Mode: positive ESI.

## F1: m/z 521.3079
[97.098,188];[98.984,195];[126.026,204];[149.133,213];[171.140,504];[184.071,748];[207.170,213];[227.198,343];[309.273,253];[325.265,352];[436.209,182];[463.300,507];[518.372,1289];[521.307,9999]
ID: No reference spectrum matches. Formula: undetermined. Low-mass fragments fit 149.133 C11H17+. Retention 4.7 min.

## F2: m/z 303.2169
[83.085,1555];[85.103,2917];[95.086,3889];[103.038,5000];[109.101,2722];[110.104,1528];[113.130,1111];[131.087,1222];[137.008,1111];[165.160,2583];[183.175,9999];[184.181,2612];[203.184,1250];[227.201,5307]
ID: C16H31O5+; most likely C16H30O5 as [M+H]+. No structure assigned. A better scan would help confirm this. (p = 0.71). Retention 4.8 min.

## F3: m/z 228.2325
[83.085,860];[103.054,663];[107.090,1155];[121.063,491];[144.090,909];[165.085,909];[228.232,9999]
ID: Ion formula probably C14H30NO+. A better scan would help confirm this. Retention 4.9 min.

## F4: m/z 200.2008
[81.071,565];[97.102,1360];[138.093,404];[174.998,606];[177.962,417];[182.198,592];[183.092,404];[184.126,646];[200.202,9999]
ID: Ion formula probably C12H26NO+. Retention 5.3 min.

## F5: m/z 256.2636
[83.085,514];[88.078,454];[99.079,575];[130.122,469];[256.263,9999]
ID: Composition C16H34NO+; not identified further. A better scan would help confirm this. Retention 5.8 min.

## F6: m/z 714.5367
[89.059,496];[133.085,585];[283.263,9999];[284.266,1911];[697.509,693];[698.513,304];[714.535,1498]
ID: [M+NH4]+ of C36H72O12; a weak lead is CCCCCCCCCCCCCCCC(=O)OCCOCCOCCOCCOCCOCCOCCOCCOCCOCCO or something close to it. Class: Fatty Acyls. (p = 0.63). Retention 5.6 min.
Structure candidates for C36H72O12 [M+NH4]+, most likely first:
  CCCCCCCCCCCCCCCC(=O)OCCOCCOCCOCCOCCOCCOCCOCCOCCOCCO (0.63)
  other (0.37)

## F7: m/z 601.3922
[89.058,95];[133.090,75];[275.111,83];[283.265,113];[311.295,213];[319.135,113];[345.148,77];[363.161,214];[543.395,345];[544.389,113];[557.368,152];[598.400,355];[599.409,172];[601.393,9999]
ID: Ion formula probably C30H58NaO10+. Retention 5.8 min.

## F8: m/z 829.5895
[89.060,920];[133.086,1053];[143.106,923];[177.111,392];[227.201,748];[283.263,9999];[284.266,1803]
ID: Main product ions: 283.263 C18H35O2+, 143.106 C8H15O2+, 133.086 C6H13O3+. [M+H]+ of C42H84O15; a weak lead is CCCCCCCCCCCCCCCC(=O)OCCOCCOCCOCCOCCOCCOCCOCCOCCOCCOCCOCCOCCO or something close to it. (p = 0.63). Retention 5.5 min.
Structure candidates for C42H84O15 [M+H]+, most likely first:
  CCCCCCCCCCCCCCCC(=O)OCCOCCOCCOCCOCCOCCOCCOCCOCCOCCOCCOCCOCCO (0.63)
  other (0.37)

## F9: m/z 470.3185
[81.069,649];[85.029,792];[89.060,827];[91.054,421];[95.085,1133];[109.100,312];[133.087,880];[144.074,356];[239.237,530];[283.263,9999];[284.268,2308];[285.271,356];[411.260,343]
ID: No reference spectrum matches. Formula: undetermined. Low-mass fragments fit 95.085 C7H11+, 89.060 C4H9O2+, 85.029 C4H5O2+, 81.069 C6H9+. Retention 5.5 min.

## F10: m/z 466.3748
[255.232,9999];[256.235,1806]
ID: [M+NH4]+ of C24H48O7; a weak lead is CCCCCCCCCCCCCC(=O)OCCOCCOCCOCCOCCO or something close to it. Class: Fatty Acyls. (p = 0.67). Retention 5.3 min.
Structure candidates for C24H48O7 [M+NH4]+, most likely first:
  CCCCCCCCCCCCCC(=O)OCCOCCOCCOCCOCCO (0.67)
  other (0.33)

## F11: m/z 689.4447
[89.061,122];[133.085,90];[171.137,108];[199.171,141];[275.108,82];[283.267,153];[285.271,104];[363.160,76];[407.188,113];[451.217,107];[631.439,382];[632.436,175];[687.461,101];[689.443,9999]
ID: [M+Na]+ of C34H66O12; a weak lead is CCCCCCCCCCCCCCCC(=O)OCCOCCOCCOCCOCCOCCOCCOCCOCC(=O)O or something close to it. A better scan would help confirm this. (p = 0.70). Retention 5.7 min.
Structure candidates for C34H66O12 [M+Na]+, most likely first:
  CCCCCCCCCCCCCCCC(=O)OCCOCCOCCOCCOCCOCCOCCOCCOCC(=O)O (0.70)
  other (0.30)

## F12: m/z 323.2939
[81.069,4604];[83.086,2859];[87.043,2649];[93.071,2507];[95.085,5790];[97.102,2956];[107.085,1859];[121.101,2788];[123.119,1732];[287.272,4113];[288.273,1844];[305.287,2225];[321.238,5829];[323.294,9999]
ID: Assigned ions: 287.272 C21H35+, 121.101 C9H13+, 97.102 C7H13+, 95.085 C7H11+, 83.086 C6H11+, 81.069 C6H9+. Composition C21H39O2+; not identified further. (p = 0.99). Retention 5.2 min.

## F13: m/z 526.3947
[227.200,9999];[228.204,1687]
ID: Likely CCCCCCCCCCCC(=O)OCCOCCOCCOCCOCCOCCOCCO or a close isomer (C26H52O9, [M+NH4]+). Class: Fatty Acyls. (p = 0.73). Retention 4.5 min.
Structure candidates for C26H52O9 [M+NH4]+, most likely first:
  CCCCCCCCCCCC(=O)OCCOCCOCCOCCOCCOCCOCCO (0.73)
  other (0.27)

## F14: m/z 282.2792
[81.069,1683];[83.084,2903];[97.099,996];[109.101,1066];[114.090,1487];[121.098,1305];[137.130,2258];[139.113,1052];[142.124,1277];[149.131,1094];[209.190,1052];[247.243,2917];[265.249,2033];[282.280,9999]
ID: Fragments: 247.243 C18H31+, 209.190 C14H25O+, 109.101 C8H13+. Likely the lipid FA 18:1 amide (C18H35NO, [M+H]+). Retention 6.0 min.

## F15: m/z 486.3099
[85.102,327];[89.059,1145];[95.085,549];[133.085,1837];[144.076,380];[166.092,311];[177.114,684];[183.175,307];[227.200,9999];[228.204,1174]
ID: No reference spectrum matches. Formula: undetermined. Low-mass fragments fit 95.085 C7H11+, 89.059 C4H9O2+. Retention 4.3 min.

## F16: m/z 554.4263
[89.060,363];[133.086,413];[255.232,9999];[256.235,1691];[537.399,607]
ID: Likely CCCCCCCCCCCCCC(=O)OCCOCCOCCOCCOCCOCCOCCO or a close isomer (C28H56O9, [M+NH4]+). Class: Fatty Acyls. (p = 0.74). Retention 5.2 min.
Structure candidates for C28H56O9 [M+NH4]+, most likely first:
  CCCCCCCCCCCCCC(=O)OCCOCCOCCOCCOCCOCCOCCO (0.74)
  other (0.26)

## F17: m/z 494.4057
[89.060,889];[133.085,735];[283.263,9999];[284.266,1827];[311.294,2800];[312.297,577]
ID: Composition C26H56NO7+; not identified further. Some main peaks are unassigned, so the spectrum may be mixed. Retention 6.0 min.

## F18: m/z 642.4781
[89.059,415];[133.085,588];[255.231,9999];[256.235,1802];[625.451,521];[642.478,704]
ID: Likely CCCCCCCCCCCCCC(=O)OCCOCCOCCOCCOCCOCCOCCOCCOCCO or a close isomer (C32H64O11, [M+NH4]+). Class: Fatty Acyls. (p = 0.73). Retention 5.1 min.
Structure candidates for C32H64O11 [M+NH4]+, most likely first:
  CCCCCCCCCCCCCC(=O)OCCOCCOCCOCCOCCOCCOCCOCCOCCO (0.73)
  other (0.27)

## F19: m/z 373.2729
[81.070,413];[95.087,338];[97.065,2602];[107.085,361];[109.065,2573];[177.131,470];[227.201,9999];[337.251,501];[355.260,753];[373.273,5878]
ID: Ion formula probably C24H37O3+. A better scan would help confirm this. (p = 0.81). Retention 4.6 min.

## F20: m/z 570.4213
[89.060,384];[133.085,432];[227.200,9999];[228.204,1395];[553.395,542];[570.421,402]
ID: Likely CCCCCCCCCCCC(=O)OCCOCCOCCOCCOCCOCCOCCOCCO or a close isomer (C28H56O10, [M+NH4]+). Class: Fatty Acyls. (p = 0.76). Retention 4.5 min.
Structure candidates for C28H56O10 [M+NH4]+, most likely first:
  CCCCCCCCCCCC(=O)OCCOCCOCCOCCOCCOCCOCCOCCO (0.76)
  other (0.24)

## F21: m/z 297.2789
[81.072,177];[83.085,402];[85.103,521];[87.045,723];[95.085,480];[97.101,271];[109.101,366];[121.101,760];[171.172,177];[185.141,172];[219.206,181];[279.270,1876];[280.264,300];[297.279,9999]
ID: C19H37O2+; most likely C19H36O2 as [M+H]+. No structure assigned. Retention 5.7 min.

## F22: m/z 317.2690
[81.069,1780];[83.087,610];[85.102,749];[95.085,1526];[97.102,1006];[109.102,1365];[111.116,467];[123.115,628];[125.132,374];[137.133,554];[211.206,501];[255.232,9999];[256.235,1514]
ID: Likely 2-(2-hydroxyethoxy)ethyl tetradecanoate, CCCCCCCCCCCCCC(=O)OCCOCCO or a close isomer (C18H36O4, [M+H]+). (p = 0.73). Retention 5.6 min.
Structure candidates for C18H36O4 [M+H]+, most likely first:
  2-(2-hydroxyethoxy)ethyl tetradecanoate, CCCCCCCCCCCCCC(=O)OCCOCCO (0.73)
  other (0.27)

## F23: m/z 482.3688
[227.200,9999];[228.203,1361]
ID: Likely CCCCCCCCCCCC(=O)OCCOCCOCCOCCOCCOCCO or a close isomer (C24H48O8, [M+NH4]+). Class: Fatty Acyls. (p = 0.77). Retention 4.5 min.
Structure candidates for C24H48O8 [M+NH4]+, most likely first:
  CCCCCCCCCCCC(=O)OCCOCCOCCOCCOCCOCCO (0.77)
  other (0.23)

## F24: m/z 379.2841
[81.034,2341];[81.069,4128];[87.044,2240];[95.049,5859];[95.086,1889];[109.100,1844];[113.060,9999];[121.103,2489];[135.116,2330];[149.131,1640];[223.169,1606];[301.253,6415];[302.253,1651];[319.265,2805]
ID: [M+H]+ of C23H38O4; a weak lead is Persenone A, CCCCCC=CCC=CCCCCCC=CC(=O)CC(O)COC(C)=O or something close to it. (p = 0.50). Retention 5.7 min.
Structure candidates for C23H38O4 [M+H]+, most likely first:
  Persenone A, CCCCCC=CCC=CCCCCCC=CC(=O)CC(O)COC(C)=O (0.50)
  other (0.50)

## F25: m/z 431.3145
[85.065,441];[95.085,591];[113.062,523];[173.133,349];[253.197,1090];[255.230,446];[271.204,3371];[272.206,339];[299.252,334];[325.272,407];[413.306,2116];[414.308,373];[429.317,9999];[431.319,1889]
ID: Composition C27H43O4+; not identified further. A better scan would help confirm this. Retention 4.8 min.

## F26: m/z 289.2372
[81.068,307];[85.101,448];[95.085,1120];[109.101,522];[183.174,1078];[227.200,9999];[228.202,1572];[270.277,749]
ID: Peaks explained: 227.200 C14H27O2+, 183.174 C12H23O+, 109.101 C8H13+, 95.085 C7H11+, 85.101 C6H13+. Likely Diethylene glycol monolaurate, CCCCCCCCCCCC(=O)OCCOCCO or a close isomer (C16H32O4, [M+H]+). Class: Fatty Acyls. (p = 0.74). Retention 4.8 min.
Structure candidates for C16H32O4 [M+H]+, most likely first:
  Diethylene glycol monolaurate, CCCCCCCCCCCC(=O)OCCOCCO (0.74)
  other (0.26)

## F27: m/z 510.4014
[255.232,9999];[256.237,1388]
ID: [M+NH4]+ of C26H52O8; a weak lead is CCCCCCCCCCCCCC(=O)OCCOCCOCCOCCOCCOCCO or something close to it. Class: Fatty Acyls. (p = 0.59). Retention 5.2 min.
Structure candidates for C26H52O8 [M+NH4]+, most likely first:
  CCCCCCCCCCCCCC(=O)OCCOCCOCCOCCOCCOCCO (0.59)
  other (0.41)

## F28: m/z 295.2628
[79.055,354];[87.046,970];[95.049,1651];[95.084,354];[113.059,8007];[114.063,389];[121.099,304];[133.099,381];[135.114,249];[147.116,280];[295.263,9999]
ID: Composition C19H35O2+; not identified further. A better scan would help confirm this. (p = 0.94). Retention 5.3 min.

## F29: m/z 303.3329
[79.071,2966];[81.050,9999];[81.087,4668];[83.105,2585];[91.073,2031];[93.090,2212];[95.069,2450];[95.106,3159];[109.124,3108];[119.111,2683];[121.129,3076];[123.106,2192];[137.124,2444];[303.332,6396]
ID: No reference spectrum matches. Formula: undetermined. Retention 5.9 min.

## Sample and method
Source: Homo sapiens
Mass spectrometer: maXis
Extract: 90% ethanol
Material: feces (swab extract)
Method: RP C18 LC-MS/MS positive, maXis qTOF
Data set: AMG 500 antibiotics 09222016
Tags: Fecal, American Gut, antibiotic
